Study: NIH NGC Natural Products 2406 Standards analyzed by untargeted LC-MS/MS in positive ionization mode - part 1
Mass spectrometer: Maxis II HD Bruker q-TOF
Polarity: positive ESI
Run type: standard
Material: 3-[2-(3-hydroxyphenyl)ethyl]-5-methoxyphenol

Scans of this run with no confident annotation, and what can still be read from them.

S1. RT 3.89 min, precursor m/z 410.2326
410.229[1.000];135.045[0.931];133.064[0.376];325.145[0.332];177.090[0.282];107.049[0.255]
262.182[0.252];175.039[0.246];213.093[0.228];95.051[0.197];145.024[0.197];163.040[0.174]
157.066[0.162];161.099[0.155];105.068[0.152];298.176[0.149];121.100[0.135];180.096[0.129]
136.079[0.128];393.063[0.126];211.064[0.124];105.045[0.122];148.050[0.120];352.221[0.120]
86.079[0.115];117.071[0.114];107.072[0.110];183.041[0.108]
Tentative composition C25H32NO4+. A better scan would help confirm this. Confidence 0.81.

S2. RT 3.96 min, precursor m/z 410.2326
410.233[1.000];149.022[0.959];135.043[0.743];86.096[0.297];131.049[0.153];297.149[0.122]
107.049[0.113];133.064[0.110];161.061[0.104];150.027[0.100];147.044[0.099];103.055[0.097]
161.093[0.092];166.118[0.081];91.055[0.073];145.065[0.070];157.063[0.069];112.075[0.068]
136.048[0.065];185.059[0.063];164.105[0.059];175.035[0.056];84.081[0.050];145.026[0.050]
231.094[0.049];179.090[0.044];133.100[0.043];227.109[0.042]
Fragments: 149.022 C8H5O3+, 135.043 C8H7O2+. Tentative composition C25H32NO4+. Confidence 0.83.

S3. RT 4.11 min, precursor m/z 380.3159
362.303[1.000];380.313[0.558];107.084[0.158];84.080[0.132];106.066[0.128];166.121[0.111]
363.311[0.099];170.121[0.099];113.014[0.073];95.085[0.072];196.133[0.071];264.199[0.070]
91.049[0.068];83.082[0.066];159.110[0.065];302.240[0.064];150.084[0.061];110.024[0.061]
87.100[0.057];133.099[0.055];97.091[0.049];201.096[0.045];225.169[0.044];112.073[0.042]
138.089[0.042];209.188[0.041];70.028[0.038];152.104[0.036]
Precursor loses H2O to 362.303. Fragments: 362.303 C23H40NO2+, 166.121 C10H16NO+, 107.084 C8H11+, 106.066 C7H8N+, 95.085 C7H11+, 84.080 C5H10N+. Tentative composition C23H42NO3+. Confidence 0.82.

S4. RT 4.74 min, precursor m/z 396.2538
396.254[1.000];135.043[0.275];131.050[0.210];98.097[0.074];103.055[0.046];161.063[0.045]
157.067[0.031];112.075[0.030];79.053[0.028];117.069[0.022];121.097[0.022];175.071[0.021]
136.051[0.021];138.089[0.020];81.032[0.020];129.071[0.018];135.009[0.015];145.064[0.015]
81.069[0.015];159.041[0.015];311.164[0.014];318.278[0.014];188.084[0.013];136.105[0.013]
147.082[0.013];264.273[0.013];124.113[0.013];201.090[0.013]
Assigned ions: 135.043 C8H7O2+, 131.050 C9H7O+, 98.097 C6H12N+. [M+H]+ of C25H33NO3; probably Piperchabamide c, O=C(C=CC=CCCCCCCC=Cc1ccc2c(c1)OCO2)N1CCCCC1 or a near isomer. Likely class: Benzodioxoles. Confidence 0.88.
Ranked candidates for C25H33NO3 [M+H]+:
- Piperchabamide c, O=C(C=CC=CCCCCCCC=Cc1ccc2c(c1)OCO2)N1CCCCC1 0.46
- none of these 0.54

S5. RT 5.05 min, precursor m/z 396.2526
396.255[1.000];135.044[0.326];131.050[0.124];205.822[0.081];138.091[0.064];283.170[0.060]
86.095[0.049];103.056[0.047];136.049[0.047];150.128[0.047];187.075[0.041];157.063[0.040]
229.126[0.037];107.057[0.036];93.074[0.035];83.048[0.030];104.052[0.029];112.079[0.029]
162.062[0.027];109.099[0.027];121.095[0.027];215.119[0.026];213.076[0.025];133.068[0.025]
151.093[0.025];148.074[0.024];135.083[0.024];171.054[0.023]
Assigned ions: 283.170 C19H23O2+, 138.091 C8H12NO+, 135.044 C8H7O2+, 131.050 C9H7O+. Tentatively Piperchabamide c, O=C(C=CC=CCCCCCCC=Cc1ccc2c(c1)OCO2)N1CCCCC1 or a related isomer (C25H33NO3, [M+H]+). Likely class: Benzodioxoles. Confidence 0.58.
Ranked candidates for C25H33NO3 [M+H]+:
- Piperchabamide c, O=C(C=CC=CCCCCCCC=Cc1ccc2c(c1)OCO2)N1CCCCC1 0.43
- none of these 0.57

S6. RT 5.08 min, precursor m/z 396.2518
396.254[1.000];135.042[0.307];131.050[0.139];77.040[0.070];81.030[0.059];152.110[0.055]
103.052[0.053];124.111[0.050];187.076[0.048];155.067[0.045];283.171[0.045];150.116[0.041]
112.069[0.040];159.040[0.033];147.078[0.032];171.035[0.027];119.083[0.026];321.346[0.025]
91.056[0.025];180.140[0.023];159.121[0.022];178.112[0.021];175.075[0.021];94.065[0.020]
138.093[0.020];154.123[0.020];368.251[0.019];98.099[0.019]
Main product ions: 135.042 C8H7O2+, 131.050 C9H7O+, 103.052 C8H7+, 77.040 C6H5+. Tentatively Piperchabamide c, O=C(C=CC=CCCCCCCC=Cc1ccc2c(c1)OCO2)N1CCCCC1 or a related isomer (C25H33NO3, [M+H]+). Likely class: Benzodioxoles. Confidence 0.58.
Ranked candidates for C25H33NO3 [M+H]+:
- Piperchabamide c, O=C(C=CC=CCCCCCCC=Cc1ccc2c(c1)OCO2)N1CCCCC1 0.22
- none of these 0.78

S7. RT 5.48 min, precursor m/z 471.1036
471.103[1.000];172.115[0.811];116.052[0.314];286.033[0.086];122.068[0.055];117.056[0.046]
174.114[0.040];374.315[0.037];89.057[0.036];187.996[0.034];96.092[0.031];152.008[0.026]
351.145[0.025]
Reads as aluminium adduct ion (AlC17H25O12Na+). Confidence 0.61.

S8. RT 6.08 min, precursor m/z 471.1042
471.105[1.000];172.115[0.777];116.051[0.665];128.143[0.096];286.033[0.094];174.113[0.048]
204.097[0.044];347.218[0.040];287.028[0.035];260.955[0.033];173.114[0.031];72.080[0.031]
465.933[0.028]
Reads as aluminium adduct ion (AlC17H25O12Na+). Confidence 0.61.
